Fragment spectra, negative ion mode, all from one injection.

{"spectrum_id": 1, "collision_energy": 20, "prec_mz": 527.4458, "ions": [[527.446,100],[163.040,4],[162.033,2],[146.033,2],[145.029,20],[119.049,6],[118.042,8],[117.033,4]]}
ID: [M-H]- of C35H60O3; probably hexacosyl (E)-3-(4-hydroxyphenyl)prop-2-enoate, CCCCCCCCCCCCCCCCCCCCCCCCCCOC(=O)C=Cc1ccc(O)cc1 or a near isomer. Class: Cinnamic acids and derivatives. Eluted at 5.9 min.
Possible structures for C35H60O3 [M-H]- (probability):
  hexacosyl (E)-3-(4-hydroxyphenyl)prop-2-enoate, CCCCCCCCCCCCCCCCCCCCCCCCCCOC(=O)C=Cc1ccc(O)cc1, p=0.71
  none of these, p=0.29
Fragment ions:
  527.446 = C35H59O3- (precursor)
  163.040 = C9H7O3-
  145.029 = C9H5O2-
  119.049 = C8H7O-
  117.033 = C8H5O-

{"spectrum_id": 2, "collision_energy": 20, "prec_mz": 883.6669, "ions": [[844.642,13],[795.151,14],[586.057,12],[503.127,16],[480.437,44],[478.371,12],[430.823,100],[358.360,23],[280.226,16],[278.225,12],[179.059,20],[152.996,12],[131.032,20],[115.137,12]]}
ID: Best ion formula, uncertain: C54H91O9-. This scan alone may not settle the call. Much of the strong signal is not assigned to this ion. Eluted at 6.0 min.

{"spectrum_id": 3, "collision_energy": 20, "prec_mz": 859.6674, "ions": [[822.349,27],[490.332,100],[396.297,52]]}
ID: Best ion formula, uncertain: C52H91O9-. This scan alone may not settle the call. Eluted at 6.2 min.
Possible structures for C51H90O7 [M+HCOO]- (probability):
  Sitoindoside I, CCCCCCCCCCCCCCCC(=O)OCC1OC(OC2CCC3(C)C(=CCC4C3CCC3(C)C(C(C)CCC(CC)C(C)C)CCC43)C2)C(O)C(O)C1O, p=0.30
  none of these, p=0.70

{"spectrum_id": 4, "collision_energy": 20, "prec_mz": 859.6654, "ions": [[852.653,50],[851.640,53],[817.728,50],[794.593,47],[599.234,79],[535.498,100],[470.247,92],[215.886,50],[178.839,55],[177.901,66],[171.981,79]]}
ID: Best ion formula, uncertain: C52H91O9-. This scan alone may not settle the call. Eluted at 6.2 min.

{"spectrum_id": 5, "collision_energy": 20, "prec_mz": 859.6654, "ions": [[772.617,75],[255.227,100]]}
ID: Best ion formula, uncertain: C52H91O9-. This scan alone may not settle the call. Eluted at 6.2 min.

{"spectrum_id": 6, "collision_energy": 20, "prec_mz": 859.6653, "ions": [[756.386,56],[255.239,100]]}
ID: Best ion formula, uncertain: C52H91O9-. This scan alone may not settle the call. Much of the strong signal is not assigned to this ion. Eluted at 6.2 min.

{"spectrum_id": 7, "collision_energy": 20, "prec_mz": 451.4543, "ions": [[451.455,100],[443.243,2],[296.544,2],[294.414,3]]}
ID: Best ion formula, uncertain: C30H59O2-. This scan alone may not settle the call. Eluted at 6.3 min.

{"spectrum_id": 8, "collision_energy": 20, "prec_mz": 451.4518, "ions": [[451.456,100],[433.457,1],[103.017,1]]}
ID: Best ion formula, uncertain: C30H59O2-. This scan alone may not settle the call. Eluted at 6.3 min.

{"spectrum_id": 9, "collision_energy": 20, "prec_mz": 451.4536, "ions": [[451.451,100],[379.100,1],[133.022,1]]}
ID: Composition C30H59O2-; not identified further. This scan alone may not settle the call. Eluted at 6.3 min.

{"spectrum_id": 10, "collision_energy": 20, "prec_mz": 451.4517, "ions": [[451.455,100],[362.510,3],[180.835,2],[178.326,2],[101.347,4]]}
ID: Best ion formula, uncertain: C30H59O2-. This scan alone may not settle the call. Eluted at 6.4 min.

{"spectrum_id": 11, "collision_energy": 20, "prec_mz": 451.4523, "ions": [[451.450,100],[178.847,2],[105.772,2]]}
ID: Best ion formula, uncertain: C30H59O2-. This scan alone may not settle the call. Eluted at 6.4 min.

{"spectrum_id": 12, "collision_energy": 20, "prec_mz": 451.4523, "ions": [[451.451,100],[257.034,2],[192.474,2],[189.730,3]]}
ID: Best ion formula, uncertain: C30H59O2-. This scan alone may not settle the call. Eluted at 6.4 min.

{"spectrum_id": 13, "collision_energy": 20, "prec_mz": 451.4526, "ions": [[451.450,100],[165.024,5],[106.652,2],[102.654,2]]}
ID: Best ion formula, uncertain: C30H59O2-. This scan alone may not settle the call. Eluted at 6.4 min.

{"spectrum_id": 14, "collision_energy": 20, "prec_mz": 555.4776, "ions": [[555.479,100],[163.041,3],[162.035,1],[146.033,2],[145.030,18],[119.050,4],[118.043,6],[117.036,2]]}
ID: [M-H]- of C37H64O3; probably octacosyl 3-(4-hydroxyphenyl)prop-2-enoate, CCCCCCCCCCCCCCCCCCCCCCCCCCCCOC(=O)C=Cc1ccc(O)cc1 or a near isomer. Class: Cinnamic acids and derivatives. Eluted at 6.4 min.
Possible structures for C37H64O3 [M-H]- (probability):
  octacosyl 3-(4-hydroxyphenyl)prop-2-enoate, CCCCCCCCCCCCCCCCCCCCCCCCCCCCOC(=O)C=Cc1ccc(O)cc1, p=0.72
  none of these, p=0.28
Fragment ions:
  555.479 = C37H63O3- (precursor)
  163.041 = C9H7O3-
  145.030 = C9H5O2-
  119.050 = C8H7O-
  117.036 = C8H5O-

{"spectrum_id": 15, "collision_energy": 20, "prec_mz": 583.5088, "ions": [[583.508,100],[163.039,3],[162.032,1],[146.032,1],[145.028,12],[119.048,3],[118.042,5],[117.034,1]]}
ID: [M-H]- of C39H68O3; probably triacontyl 3-(4-hydroxyphenyl)prop-2-enoate, CCCCCCCCCCCCCCCCCCCCCCCCCCCCCCOC(=O)C=Cc1ccc(O)cc1 or a near isomer. Class: Cinnamic acids and derivatives. Eluted at 7.0 min.
Possible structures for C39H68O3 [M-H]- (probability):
  triacontyl 3-(4-hydroxyphenyl)prop-2-enoate, CCCCCCCCCCCCCCCCCCCCCCCCCCCCCCOC(=O)C=Cc1ccc(O)cc1, p=0.72
  none of these, p=0.28
Fragment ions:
  583.508 = C39H67O3- (precursor)
  163.039 = C9H7O3-
  145.028 = C9H5O2-
  119.048 = C8H7O-
  117.034 = C8H5O-

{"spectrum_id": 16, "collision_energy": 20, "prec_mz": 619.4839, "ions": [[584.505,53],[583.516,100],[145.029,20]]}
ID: Composition C39H68ClO3-; not identified further. This ion alone may not settle the call. Much of the strong signal is not assigned to this ion. Eluted at 7.0 min.

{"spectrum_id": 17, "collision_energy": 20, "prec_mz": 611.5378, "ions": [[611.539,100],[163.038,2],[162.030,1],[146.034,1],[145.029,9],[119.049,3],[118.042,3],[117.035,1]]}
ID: Tentatively Randilongin, CCCCCCCCCCCCCCCCCCCCCCCCCCCCCCCCOC(=O)C=Cc1ccc(O)cc1 or a related isomer (C41H72O3, [M-H]-). Class: Cinnamic acids and derivatives. Eluted at 7.4 min.
Possible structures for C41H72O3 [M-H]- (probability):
  Randilongin, CCCCCCCCCCCCCCCCCCCCCCCCCCCCCCCCOC(=O)C=Cc1ccc(O)cc1, p=0.61
  none of these, p=0.39
Fragment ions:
  611.539 = C41H71O3- (precursor)
  163.038 = C9H7O3-
  145.029 = C9H5O2-
  119.049 = C8H7O-
  117.035 = C8H5O-

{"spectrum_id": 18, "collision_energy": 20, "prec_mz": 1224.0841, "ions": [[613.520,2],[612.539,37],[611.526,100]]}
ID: Composition C82H143O6-; not identified further. This ion alone may not settle the call. Much of the strong signal is not assigned to this ion. Eluted at 7.5 min.

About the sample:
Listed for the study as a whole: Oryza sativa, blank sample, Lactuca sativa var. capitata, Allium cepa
Instrument: Waters Xevo G2 Q-Tof
Sample metadata: tissue: leaf, stem; organism: Lindera praecox
Title: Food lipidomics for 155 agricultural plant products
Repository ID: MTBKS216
